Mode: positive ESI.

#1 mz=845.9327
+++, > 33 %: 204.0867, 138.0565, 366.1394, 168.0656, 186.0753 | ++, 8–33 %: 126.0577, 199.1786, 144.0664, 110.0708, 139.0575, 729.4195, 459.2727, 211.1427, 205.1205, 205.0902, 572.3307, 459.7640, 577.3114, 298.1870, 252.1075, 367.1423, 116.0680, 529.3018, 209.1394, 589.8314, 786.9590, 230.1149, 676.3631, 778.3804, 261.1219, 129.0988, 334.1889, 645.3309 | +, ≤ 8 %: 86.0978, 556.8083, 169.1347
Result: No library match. No confident formula. Fragments with one fitting formula: 144.0664 C6H10NO3+, 110.0708 C5H8N3+. RT = 3.6 min

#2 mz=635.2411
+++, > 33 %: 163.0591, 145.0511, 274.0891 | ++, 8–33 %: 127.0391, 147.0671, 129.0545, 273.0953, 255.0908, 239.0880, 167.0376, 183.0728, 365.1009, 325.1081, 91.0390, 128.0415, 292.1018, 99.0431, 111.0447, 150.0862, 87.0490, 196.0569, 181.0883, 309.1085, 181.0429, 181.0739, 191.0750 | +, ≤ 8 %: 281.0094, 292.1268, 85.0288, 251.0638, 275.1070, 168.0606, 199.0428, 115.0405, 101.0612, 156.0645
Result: Ion formula probably C24H43O19+. This scan alone may not settle the call. RT = 0.4 min

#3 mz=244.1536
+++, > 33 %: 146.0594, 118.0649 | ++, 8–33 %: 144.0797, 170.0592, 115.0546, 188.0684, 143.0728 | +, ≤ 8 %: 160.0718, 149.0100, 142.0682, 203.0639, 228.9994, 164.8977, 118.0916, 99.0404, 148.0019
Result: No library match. Ranked ion formulas (unconfirmed): C12H22NO4+ (score 0.49, explains 44%). RT = 1.3 min

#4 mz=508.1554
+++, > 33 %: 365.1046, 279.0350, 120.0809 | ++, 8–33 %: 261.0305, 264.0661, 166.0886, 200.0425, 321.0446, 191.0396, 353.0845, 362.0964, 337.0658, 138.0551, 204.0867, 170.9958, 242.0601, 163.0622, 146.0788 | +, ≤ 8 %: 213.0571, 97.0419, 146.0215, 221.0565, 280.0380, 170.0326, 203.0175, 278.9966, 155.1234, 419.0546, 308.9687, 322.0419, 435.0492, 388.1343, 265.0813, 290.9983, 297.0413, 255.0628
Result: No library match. No confident formula. Precursor loses C6H10O4 to 362.0964. Fragments with one fitting formula: 138.0551 C7H8NO2+, 120.0809 C8H10N+. RT = 0.5 min

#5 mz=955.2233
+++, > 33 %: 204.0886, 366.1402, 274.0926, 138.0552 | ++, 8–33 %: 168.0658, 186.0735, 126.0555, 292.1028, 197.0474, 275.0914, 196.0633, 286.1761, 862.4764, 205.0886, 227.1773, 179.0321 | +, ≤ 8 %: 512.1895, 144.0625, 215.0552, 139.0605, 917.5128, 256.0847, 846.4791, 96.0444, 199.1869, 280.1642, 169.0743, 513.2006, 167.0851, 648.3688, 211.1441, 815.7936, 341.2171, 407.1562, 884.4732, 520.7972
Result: Assigned ions: 366.1402 C14H24NO10+, 292.1028 C11H18NO8+, 274.0926 C11H16NO7+, 168.0658 C8H10NO3+, 138.0552 C7H8NO2+, 126.0555 C6H8NO2+. Ion formula probably C43H43N2O23+. RT = 3.6 min

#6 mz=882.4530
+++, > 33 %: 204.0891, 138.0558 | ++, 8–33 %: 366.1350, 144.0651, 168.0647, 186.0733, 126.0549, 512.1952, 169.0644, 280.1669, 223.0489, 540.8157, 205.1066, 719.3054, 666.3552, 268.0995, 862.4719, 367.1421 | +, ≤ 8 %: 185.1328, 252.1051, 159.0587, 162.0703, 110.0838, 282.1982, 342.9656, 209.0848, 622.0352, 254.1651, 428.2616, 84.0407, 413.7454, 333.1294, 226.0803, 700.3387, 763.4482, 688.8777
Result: Ion formula probably C50H64N3O11+. RT = 3.6 min

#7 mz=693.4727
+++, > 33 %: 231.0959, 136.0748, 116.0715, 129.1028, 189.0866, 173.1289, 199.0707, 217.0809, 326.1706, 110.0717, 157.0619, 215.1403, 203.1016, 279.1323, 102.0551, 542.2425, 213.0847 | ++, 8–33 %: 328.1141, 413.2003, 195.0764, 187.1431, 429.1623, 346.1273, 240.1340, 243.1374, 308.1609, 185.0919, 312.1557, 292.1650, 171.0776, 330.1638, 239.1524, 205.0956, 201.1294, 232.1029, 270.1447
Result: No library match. No confident formula. Fragments with one fitting formula: 129.1028 C6H13N2O+, 116.0715 C5H10NO2+, 102.0551 C4H8NO2+. RT = 3.2 min

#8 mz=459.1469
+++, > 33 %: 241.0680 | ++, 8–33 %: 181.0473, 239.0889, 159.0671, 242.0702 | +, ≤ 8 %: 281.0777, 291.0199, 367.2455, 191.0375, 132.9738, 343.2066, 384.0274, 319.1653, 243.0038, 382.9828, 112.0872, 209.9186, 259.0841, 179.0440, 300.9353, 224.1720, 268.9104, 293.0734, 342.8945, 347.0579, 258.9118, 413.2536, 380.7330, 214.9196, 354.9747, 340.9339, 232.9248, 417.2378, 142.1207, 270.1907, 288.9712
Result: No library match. No confident formula. RT = 3.3 min

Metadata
Source: Homo sapiens
MS platform: maXis
Clinical group: healthy
Material: breast milk
Extract: methanol-water (4:1)
Method: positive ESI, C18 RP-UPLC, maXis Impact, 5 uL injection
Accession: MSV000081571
